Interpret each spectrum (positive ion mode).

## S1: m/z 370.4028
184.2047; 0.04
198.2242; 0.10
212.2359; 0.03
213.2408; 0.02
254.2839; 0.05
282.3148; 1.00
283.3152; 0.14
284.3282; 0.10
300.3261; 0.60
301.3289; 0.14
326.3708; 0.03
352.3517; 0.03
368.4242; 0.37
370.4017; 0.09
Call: Ion formula probably C24H52NO+. A better scan would help confirm this. Eluted at 678 s.

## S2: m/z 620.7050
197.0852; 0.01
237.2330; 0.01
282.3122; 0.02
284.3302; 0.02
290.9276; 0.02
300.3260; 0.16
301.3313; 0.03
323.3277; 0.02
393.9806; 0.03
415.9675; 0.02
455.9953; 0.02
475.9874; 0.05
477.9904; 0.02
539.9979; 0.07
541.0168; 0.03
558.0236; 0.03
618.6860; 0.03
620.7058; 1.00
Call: Likely inorganic or metal-containing ion. A better scan would help confirm this. Eluted at 664 s.

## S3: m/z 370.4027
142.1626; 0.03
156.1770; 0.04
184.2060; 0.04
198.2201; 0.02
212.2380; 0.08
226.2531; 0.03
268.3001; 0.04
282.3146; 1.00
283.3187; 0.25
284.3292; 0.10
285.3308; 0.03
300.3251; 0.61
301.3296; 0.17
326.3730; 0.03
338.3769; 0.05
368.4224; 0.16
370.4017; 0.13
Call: Ion formula probably C24H52NO+. A better scan would help confirm this. Eluted at 682 s.

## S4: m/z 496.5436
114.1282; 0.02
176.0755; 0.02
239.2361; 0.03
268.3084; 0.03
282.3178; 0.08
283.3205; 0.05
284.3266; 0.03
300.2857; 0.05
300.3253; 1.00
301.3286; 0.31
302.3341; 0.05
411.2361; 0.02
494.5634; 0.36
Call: Ion formula probably C33H70NO+. A better scan would help confirm this. Eluted at 666 s.
Peak assignments: 300.3253 C19H42NO+ (C14H28 lost); 282.3178 C19H40N+

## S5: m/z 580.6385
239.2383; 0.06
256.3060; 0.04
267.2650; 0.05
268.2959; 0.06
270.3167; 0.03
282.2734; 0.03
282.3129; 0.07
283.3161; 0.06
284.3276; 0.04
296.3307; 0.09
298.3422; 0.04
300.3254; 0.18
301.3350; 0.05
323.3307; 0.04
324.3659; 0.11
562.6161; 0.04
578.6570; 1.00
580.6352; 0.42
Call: Ion formula probably C39H82NO+. A better scan would help confirm this. Eluted at 689 s.

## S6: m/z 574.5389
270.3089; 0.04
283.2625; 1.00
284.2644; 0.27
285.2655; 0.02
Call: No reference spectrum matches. Ranked ion formulas (unconfirmed): C34H72NO5+ 0.24. Eluted at 635 s.

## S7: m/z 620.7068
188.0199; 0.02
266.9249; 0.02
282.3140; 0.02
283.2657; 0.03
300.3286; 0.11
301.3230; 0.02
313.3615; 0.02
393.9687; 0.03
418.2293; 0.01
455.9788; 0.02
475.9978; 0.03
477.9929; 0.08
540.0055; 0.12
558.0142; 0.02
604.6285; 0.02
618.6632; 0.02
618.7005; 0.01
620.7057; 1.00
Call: Likely inorganic or metal-containing ion. A better scan would help confirm this. Eluted at 633 s.

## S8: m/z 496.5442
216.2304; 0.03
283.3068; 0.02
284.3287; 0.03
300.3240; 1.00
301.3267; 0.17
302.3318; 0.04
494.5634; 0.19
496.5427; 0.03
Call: Ion formula probably C33H70NO+. A better scan would help confirm this. Eluted at 665 s.

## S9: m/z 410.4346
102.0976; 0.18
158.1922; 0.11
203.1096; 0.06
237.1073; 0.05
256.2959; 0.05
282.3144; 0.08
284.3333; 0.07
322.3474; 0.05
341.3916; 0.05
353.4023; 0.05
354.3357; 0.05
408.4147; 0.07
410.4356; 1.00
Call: Ion formula C27H56NO+; adduct and structure open. A better scan would help confirm this. Eluted at 643 s.

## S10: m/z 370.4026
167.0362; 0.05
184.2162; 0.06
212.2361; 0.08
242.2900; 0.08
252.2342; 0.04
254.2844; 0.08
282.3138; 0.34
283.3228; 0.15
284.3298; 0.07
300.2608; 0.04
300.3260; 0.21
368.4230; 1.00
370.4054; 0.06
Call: Ion formula C24H52NO+; adduct and structure open. A better scan would help confirm this. Much of the strong signal is not assigned to this ion. Eluted at 674 s.

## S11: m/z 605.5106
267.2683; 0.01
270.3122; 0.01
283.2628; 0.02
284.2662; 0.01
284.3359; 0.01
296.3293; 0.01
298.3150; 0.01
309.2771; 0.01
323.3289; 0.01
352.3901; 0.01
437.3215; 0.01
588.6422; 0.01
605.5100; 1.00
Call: Ion formula probably C36H70NaO5+. Eluted at 635 s.

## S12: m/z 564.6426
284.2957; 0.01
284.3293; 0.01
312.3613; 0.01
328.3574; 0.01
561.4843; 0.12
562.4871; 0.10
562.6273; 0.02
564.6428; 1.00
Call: Ion formula probably C39H82N+. Eluted at 646 s.

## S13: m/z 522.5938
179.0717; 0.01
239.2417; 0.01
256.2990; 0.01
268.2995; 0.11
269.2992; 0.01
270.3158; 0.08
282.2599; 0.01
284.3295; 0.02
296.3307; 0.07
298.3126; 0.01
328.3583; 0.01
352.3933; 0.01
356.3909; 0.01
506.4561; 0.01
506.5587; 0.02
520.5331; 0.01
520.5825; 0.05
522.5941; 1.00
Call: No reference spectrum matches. Ranked ion formulas (unconfirmed): C36H76N+ 0.48. Eluted at 664 s.

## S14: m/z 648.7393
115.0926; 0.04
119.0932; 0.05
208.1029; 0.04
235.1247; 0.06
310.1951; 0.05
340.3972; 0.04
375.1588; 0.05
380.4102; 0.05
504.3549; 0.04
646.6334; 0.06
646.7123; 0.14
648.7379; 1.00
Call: Ion formula probably C45H94N+. A better scan would help confirm this. Eluted at 705 s.

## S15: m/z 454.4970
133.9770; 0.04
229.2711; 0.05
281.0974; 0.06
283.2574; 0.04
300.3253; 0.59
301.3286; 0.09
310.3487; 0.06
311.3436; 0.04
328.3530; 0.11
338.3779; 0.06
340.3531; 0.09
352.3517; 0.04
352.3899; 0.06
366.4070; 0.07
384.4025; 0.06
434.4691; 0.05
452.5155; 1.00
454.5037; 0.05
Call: Ion formula probably C30H64NO+. A better scan would help confirm this. Eluted at 706 s.

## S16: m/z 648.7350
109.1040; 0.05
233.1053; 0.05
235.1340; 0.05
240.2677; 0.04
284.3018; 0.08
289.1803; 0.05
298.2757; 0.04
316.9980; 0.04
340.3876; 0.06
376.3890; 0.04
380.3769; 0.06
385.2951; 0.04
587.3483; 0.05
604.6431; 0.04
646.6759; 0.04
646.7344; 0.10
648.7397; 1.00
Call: Ion formula probably C45H94N+. A better scan would help confirm this. Eluted at 702 s.

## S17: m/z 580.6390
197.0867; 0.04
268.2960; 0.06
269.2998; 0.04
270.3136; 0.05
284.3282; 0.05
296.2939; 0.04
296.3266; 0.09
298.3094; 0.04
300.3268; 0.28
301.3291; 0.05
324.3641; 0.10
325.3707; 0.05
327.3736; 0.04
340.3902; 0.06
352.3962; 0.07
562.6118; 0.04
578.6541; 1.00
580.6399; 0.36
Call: Ion formula probably C39H82NO+. A better scan would help confirm this. Much of the strong signal is not assigned to this ion. Eluted at 681 s.

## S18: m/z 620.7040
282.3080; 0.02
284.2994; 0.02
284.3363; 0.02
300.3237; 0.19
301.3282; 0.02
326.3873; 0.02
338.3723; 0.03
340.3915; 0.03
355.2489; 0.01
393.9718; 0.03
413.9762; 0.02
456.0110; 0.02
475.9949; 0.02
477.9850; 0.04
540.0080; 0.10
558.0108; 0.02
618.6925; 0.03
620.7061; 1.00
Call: Likely inorganic or metal-containing ion. A better scan would help confirm this. Eluted at 664 s.

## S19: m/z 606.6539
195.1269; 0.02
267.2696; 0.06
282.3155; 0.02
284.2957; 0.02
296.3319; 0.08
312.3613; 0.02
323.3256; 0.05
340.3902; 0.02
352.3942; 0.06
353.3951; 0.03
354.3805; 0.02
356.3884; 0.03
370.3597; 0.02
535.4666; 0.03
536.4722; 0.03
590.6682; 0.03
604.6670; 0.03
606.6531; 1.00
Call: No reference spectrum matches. Ranked ion formulas (unconfirmed): C41H84NO+ 0.28. Eluted at 645 s.

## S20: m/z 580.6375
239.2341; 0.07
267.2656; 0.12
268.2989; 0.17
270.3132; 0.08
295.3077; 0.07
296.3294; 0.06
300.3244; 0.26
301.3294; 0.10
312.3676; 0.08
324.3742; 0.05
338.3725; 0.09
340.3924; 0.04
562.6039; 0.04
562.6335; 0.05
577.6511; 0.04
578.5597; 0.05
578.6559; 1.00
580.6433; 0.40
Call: Ion formula probably C39H82NO+. A better scan would help confirm this. Eluted at 669 s.

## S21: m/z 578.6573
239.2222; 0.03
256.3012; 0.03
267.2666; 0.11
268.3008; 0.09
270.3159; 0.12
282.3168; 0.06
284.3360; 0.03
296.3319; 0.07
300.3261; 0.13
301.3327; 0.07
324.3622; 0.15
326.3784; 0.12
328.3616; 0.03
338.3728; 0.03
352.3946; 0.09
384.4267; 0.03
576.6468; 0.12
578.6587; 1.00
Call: Ion formula probably C40H84N+. Eluted at 655 s.

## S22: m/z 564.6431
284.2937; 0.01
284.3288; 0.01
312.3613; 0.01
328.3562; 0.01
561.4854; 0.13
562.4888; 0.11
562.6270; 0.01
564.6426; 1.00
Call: Ion formula C39H82N+; adduct and structure open. A better scan would help confirm this. Eluted at 647 s.

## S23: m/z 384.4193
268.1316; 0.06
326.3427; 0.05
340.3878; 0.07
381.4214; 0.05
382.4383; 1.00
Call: Ion formula probably C25H54NO+. Much of the strong signal is not assigned to this ion. Eluted at 666 s.

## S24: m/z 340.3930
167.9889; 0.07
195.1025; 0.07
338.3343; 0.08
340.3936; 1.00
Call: Ion formula probably C23H50N+. A better scan would help confirm this. Eluted at 649 s.

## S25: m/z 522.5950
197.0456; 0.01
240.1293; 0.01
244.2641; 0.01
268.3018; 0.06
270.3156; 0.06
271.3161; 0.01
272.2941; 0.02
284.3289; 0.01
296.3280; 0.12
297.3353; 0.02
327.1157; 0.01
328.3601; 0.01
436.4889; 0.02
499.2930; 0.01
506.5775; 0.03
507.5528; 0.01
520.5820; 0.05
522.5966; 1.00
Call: Ion formula probably C36H76N+. A better scan would help confirm this. Eluted at 663 s.

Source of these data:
Source: Trachymyrmex septentrionalis
MS platform: impact
Preparation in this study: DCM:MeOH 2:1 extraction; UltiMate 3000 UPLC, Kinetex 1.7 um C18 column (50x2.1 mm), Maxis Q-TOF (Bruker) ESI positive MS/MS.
This injection: treatment: Trichoderma sp. JKS1879; extract: dichloromethane-methanol 2:1
Dataset: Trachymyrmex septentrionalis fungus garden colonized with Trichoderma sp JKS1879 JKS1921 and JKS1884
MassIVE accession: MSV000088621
